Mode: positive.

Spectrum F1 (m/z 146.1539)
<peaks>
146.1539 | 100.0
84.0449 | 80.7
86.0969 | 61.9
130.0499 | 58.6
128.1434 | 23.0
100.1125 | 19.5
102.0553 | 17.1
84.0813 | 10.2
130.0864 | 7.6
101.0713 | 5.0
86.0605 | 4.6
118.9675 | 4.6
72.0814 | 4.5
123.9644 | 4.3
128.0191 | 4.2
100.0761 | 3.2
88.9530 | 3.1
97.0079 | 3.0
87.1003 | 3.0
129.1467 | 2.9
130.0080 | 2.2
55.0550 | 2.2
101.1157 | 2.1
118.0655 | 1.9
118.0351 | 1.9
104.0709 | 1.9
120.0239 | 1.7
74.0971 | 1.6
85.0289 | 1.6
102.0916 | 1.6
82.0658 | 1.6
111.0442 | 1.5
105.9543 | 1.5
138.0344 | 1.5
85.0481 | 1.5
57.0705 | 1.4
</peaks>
Tentative composition C8H20NO+. Retention time: 0.4 min.

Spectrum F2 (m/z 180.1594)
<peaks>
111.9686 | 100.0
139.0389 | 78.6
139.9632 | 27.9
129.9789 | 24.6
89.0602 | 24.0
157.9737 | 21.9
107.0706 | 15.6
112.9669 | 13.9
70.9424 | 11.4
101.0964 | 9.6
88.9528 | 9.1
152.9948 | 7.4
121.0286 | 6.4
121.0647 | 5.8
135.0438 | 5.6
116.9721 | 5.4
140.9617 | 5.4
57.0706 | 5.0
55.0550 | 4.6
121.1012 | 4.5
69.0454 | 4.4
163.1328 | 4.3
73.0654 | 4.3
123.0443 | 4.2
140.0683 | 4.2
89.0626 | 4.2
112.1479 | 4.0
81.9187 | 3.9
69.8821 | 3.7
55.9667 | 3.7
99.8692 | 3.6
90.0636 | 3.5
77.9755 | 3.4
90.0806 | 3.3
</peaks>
Tentative composition C8H22NO3+. Some main peaks are unassigned, so the spectrum may be mixed. Retention time: 2.7 min.

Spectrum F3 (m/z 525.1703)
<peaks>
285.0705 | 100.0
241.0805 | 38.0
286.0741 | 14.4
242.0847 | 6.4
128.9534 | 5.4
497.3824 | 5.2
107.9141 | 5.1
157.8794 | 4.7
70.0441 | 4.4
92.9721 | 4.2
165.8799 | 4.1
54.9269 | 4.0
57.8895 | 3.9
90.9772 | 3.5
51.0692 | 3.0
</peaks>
Candidate ion formulas, none certain: C23H28F2N4O6P+, score 0.98. If right, neutral C23H27F2N4O6P, [M+H]+. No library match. Retention time: 3.9 min.

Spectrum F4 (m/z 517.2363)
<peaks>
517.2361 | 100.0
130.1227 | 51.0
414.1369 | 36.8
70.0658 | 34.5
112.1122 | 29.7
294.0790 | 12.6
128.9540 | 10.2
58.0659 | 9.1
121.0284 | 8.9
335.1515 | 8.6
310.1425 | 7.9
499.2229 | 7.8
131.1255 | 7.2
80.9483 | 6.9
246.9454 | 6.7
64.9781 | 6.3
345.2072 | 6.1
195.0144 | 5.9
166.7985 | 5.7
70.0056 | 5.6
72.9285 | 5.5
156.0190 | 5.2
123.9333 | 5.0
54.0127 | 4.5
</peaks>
Ion C27H37N2O6S+, likely [M+H]+ of C27H36N2O6S; structure open. Estimated probability 0.77. Retention time: 4.0 min.
Ranked candidates for C27H36N2O6S [M+H]+: CCCCc1oc2ccc(NS(C)(=O)=O)cc2c1C(=O)c1ccc(OCCCNCC(O)CC)cc1 (in silico) 0.17; not listed 0.83
Peaks: 58.0659 = C3H8N+; 70.0658 = C4H8N+; 112.1122 = C7H14N+; 121.0284 = C7H5O2+; 130.1227 = C7H16NO+; 294.0790 = C14H16NO4S+; 335.1515 = C21H21NO3+•; 345.2072 = C21H29O4+; 414.1369 = C22H24NO5S+; 517.2361 = precursor

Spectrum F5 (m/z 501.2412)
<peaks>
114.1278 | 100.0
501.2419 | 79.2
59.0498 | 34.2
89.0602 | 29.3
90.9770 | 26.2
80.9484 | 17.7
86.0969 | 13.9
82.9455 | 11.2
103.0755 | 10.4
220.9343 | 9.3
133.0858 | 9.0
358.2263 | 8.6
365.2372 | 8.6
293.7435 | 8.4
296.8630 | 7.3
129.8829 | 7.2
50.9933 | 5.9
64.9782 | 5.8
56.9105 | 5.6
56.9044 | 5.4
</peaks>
[M+H]+ of C27H36N2O5S; best candidate, uncertain: CCCCNCCCOc1ccc(C(=O)c2c(CCCC)oc3ccc(NS(C)(=O)=O)cc23)cc1. Estimated probability 0.66. Retention time: 4.3 min.
Ranked candidates for C27H36N2O5S [M+H]+: CCCCNCCCOc1ccc(C(=O)c2c(CCCC)oc3ccc(NS(C)(=O)=O)cc23)cc1 0.66; not listed 0.34
Peaks: 59.0498 = C3H7O+; 86.0969 = C5H12N+; 103.0755 = C5H11O2+; 114.1278 = C7H16N+; 501.2419 = precursor

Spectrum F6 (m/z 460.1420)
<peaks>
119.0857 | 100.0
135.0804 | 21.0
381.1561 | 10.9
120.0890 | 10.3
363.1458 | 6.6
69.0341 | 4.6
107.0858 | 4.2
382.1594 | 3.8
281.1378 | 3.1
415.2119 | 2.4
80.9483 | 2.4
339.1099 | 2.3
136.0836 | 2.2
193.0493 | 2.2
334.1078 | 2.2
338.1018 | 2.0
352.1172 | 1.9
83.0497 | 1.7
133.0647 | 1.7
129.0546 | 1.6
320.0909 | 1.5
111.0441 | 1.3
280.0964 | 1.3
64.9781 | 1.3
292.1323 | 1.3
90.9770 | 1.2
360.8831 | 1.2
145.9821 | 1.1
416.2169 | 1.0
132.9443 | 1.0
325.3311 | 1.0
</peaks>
Small ions: 135.0804 C9H11O+, 119.0857 C9H11+. No formula scored well. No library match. Retention time: 4.7 min.

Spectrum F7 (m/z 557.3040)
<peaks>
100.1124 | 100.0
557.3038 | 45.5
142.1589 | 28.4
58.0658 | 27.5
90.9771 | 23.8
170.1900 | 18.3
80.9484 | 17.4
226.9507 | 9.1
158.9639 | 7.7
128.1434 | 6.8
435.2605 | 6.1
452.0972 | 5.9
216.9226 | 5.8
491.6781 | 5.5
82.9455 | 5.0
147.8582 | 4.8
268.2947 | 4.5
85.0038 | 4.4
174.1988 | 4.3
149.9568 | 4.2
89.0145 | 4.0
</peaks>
Small ions: 142.1589 C9H20N+, 128.1434 C8H18N+, 100.1124 C6H14N+. No formula scored well. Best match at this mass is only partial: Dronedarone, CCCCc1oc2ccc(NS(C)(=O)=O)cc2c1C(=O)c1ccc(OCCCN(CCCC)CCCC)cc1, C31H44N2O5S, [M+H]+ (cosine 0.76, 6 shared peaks). Retention time: 4.8 min.

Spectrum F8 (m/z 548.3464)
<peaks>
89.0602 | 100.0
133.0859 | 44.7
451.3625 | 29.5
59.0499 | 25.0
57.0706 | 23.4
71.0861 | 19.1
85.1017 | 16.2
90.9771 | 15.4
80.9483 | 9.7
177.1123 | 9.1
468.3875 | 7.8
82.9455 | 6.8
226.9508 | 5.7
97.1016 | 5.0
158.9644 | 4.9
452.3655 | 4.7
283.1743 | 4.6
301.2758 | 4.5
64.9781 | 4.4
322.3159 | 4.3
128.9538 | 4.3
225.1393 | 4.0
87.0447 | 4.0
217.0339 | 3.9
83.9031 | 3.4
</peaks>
Tentatively CCCCCCCCCCCCOCCOCCOCCOCCOCCOCCOS(=O)(=O)O or a related isomer (C24H50O10S, [M+NH4]+). Estimated probability 0.60. Retention time: 5.7 min.
Ranked candidates for C24H50O10S [M+NH4]+: CCCCCCCCCCCCOCCOCCOCCOCCOCCOCCOS(=O)(=O)O 0.60; not listed 0.40
Peaks: 57.0706 = C4H9+; 59.0499 = C3H7O+; 71.0861 = C5H11+; 85.1017 = C6H13+; 89.0602 = C4H9O2+; 97.1016 = C7H13+; 133.0859 = C6H13O3+; 177.1123 = C8H17O4+; 451.3625 = C24H51O7+ (loss of H3NO3S)

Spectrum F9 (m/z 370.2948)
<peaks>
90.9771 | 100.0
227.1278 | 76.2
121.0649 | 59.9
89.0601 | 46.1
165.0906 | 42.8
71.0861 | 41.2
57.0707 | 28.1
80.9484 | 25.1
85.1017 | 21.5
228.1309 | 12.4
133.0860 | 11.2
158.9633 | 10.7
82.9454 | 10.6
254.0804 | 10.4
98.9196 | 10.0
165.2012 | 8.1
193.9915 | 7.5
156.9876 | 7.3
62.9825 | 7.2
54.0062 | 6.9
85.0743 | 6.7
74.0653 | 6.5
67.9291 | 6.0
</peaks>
Ion C21H40NO4+, likely [M+NH4]+ of C21H36O4; structure open. Class: Phenol ethers. Estimated probability 0.97. Retention time: 5.9 min.
Ranked candidates for C21H36O4 [M+NH4]+: CCCCCCC(C)(C)c1ccc(OCCOCCOCCO)cc1 0.30; not listed 0.70
Peaks: 57.0707 = C4H9+; 71.0861 = C5H11+; 85.1017 = C6H13+; 121.0649 = C8H9O+; 165.0906 = C10H13O2+; 227.1278 = C12H19O4+

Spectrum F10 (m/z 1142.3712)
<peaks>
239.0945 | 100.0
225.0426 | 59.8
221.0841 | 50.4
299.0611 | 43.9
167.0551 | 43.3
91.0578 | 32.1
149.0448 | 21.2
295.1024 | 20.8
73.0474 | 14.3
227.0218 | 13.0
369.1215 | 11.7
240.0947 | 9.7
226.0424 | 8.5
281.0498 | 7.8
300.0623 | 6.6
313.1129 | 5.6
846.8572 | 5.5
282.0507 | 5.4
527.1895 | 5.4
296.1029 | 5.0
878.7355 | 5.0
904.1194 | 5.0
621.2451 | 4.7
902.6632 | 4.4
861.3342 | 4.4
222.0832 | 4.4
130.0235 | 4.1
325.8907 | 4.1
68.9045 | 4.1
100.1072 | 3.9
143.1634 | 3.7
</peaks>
Likely siloxane background ion. Estimated probability 0.95. Retention time: 7.9 min.

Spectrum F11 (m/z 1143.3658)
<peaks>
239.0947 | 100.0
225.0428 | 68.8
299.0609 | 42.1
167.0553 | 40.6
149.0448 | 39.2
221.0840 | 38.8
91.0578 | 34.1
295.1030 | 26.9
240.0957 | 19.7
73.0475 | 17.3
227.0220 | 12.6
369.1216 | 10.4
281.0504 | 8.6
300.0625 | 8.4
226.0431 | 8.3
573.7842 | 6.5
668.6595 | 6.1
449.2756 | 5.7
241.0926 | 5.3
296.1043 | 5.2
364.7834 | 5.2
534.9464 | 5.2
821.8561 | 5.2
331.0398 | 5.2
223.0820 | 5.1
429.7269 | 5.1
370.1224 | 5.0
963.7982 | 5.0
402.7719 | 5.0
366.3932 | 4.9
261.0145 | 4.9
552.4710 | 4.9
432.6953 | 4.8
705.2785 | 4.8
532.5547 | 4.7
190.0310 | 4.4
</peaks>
Likely siloxane background ion. Estimated probability 0.95. Retention time: 8.1 min.

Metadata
Organism: Homo sapiens
Instrument: Q Exactive
Study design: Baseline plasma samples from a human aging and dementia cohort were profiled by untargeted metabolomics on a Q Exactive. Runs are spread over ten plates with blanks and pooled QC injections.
Material: blood plasma
Data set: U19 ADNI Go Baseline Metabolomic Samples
Tags: plasma
